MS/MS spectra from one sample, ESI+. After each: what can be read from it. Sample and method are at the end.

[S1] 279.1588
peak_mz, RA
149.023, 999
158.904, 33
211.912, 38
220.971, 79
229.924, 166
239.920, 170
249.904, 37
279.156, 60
Likely formula C16H22O4 ([M+H]+, ion C16H23O4+). Likely class: Benzene and substituted derivatives. A better scan would help confirm this. Retention 0.3 min.
Assigned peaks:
- 279.156 precursor
- 149.023 C8H5O3+

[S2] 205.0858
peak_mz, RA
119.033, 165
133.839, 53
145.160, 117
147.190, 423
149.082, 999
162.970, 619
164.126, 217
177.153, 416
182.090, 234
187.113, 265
Best ion formula, uncertain: C12H13O3+. A better scan would help confirm this. Much of the strong signal is not assigned to this ion. Retention 0.4 min.

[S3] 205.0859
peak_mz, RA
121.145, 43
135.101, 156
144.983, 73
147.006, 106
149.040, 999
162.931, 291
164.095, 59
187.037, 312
Best ion formula, uncertain: C12H13O3+. A better scan would help confirm this. Much of the strong signal is not assigned to this ion. Retention 0.5 min.

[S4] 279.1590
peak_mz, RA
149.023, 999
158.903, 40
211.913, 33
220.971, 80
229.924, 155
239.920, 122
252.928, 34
Likely formula C16H22O4 ([M+H]+, ion C16H23O4+). Likely class: Benzene and substituted derivatives. A better scan would help confirm this. Retention 0.6 min.
Assigned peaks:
- 149.023 C8H5O3+

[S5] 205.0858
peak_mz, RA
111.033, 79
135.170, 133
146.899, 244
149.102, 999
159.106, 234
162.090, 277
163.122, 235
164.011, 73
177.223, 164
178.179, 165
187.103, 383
Best ion formula, uncertain: C12H13O3+. A better scan would help confirm this. Much of the strong signal is not assigned to this ion. Retention 0.7 min.

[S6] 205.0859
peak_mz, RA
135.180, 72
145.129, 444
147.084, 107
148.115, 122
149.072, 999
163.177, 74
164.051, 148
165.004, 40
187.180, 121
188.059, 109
Best ion formula, uncertain: C12H13O3+. A better scan would help confirm this. Much of the strong signal is not assigned to this ion. Retention 0.9 min.

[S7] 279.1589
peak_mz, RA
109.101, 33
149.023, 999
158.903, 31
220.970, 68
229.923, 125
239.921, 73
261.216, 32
Likely formula C16H22O4 ([M+H]+, ion C16H23O4+). A better scan would help confirm this. Retention 1.0 min.
Chance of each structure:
- Dibutyl phthalate, CCCCOC(=O)c1ccccc1C(=O)OCCCC as [M+H]+ 14%
- CCC1C(=O)OC2OC3(C)CCC4C(C)CCC1C24OO3 as [M+H-H2O]+ 3%
- something else 83%
Assigned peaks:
- 149.023 C8H5O3+

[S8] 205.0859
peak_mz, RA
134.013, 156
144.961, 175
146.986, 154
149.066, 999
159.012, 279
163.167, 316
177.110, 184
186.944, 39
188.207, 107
Best ion formula, uncertain: C12H13O3+. A better scan would help confirm this. Much of the strong signal is not assigned to this ion. Retention 1.1 min.

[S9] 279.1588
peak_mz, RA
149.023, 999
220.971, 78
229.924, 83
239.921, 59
Likely formula C16H22O4 ([M+H]+, ion C16H23O4+). A better scan would help confirm this. Retention 1.2 min.
Chance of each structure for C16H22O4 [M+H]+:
- Dibutyl phthalate, CCCCOC(=O)c1ccccc1C(=O)OCCCC 30%
- Diisobutyl phthalate, CC(C)COC(=O)c1ccccc1C(=O)OCC(C)C 6%
- Octyl hydrogen phthalate, CCCCCCCCOC(=O)c1ccccc1C(=O)O 4%
- something else 60%
Assigned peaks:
- 149.023 C8H5O3+

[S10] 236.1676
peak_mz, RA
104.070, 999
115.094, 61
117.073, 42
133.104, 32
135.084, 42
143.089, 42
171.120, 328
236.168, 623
Tentative formulas, best first: C11H26NO2S+ (80% of fragment height). Top candidate: [M+H]+ of C11H25NO2S. Assuming C11H26NO2S+: main product ions: 171.120 C10H19S+, 143.089 C8H15S+, 135.084 C6H15OS+, 117.073 C6H13S+, 104.070 C4H10NO2+. Retention 1.3 min.

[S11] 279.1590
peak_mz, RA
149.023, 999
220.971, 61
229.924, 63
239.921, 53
Likely formula C16H22O4 ([M+H]+, ion C16H23O4+). Likely class: Benzene and substituted derivatives. A better scan would help confirm this. Retention 1.4 min.
Chance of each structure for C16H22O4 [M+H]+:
- Dibutyl phthalate, CCCCOC(=O)c1ccccc1C(=O)OCCCC 34%
- Diisobutyl phthalate, CC(C)COC(=O)c1ccccc1C(=O)OCC(C)C 5%
- Octyl hydrogen phthalate, CCCCCCCCOC(=O)c1ccccc1C(=O)O 4%
- something else 57%
Assigned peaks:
- 149.023 C8H5O3+

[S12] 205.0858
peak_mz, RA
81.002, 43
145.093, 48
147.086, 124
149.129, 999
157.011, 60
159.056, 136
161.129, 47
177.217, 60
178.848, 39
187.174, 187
Best ion formula, uncertain: C12H13O3+. A better scan would help confirm this. Much of the strong signal is not assigned to this ion. Retention 1.5 min.

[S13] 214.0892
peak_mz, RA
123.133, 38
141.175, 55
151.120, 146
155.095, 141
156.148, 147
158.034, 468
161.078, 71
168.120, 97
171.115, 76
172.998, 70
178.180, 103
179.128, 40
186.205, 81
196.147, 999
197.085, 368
Best ion formula, uncertain: C10H16NO2S+. A better scan would help confirm this. Much of the strong signal is not assigned to this ion. Retention 1.6 min.

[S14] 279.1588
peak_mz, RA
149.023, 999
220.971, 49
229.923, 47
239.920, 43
Likely formula C16H22O4 ([M+H]+, ion C16H23O4+). Likely class: Benzene and substituted derivatives. Retention 1.7 min.
Chance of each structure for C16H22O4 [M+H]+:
- Dibutyl phthalate, CCCCOC(=O)c1ccccc1C(=O)OCCCC 30%
- Diisobutyl phthalate, CC(C)COC(=O)c1ccccc1C(=O)OCC(C)C 8%
- MEHP, CCCCC(CC)COC(=O)c1ccccc1C(=O)O 5%
- Octyl hydrogen phthalate, CCCCCCCCOC(=O)c1ccccc1C(=O)O 5%
- something else 52%
Assigned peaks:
- 149.023 C8H5O3+

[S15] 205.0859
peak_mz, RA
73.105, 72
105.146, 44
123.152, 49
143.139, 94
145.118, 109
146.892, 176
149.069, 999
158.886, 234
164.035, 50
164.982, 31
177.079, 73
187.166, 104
Best ion formula, uncertain: C12H13O3+. A better scan would help confirm this. Much of the strong signal is not assigned to this ion. Retention 1.8 min.

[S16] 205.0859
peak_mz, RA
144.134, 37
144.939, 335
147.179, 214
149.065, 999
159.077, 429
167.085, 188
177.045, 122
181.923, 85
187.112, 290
Best ion formula, uncertain: C12H13O3+. A better scan would help confirm this. Much of the strong signal is not assigned to this ion. Retention 2.0 min.

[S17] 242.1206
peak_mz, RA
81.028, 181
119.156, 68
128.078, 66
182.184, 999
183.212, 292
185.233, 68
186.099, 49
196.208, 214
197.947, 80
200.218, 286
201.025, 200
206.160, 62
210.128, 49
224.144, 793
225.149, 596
Best ion formula, uncertain: C12H20NO2S+. A better scan would help confirm this. Much of the strong signal is not assigned to this ion. Retention 2.1 min.

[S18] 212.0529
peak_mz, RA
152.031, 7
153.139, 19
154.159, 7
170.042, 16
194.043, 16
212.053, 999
Best ion formula, uncertain: C7H11NNaO5+. Retention 2.2 min.
Chance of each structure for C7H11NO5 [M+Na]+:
- dimethyl 2-acetamidopropanedioate, COC(=O)C(NC(C)=O)C(=O)OC 15%
- 2-acetamido-4-methoxy-4-oxobutanoic acid, COC(=O)CC(NC(C)=O)C(=O)O 4%
- something else 81%
Assigned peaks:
- 212.053 precursor
- 194.043 C7H9NNaO4+ (loss of H2O)
- 170.042 C5H9NNaO4+ (loss of C2H2O)
- 152.031 C5H7NNaO3+ (loss of C2H4O2)

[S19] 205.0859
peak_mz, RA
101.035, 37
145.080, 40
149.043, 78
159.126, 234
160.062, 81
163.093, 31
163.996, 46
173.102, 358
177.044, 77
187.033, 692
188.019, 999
The ion is C12H13O3+. A better scan would help confirm this. Much of the strong signal is not assigned to this ion. Retention 2.2 min.

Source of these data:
Instrument: LTQ Velos ETD
Run type: pooled QC
Method: lipidomics LC-MS/MS positive mode
Dataset: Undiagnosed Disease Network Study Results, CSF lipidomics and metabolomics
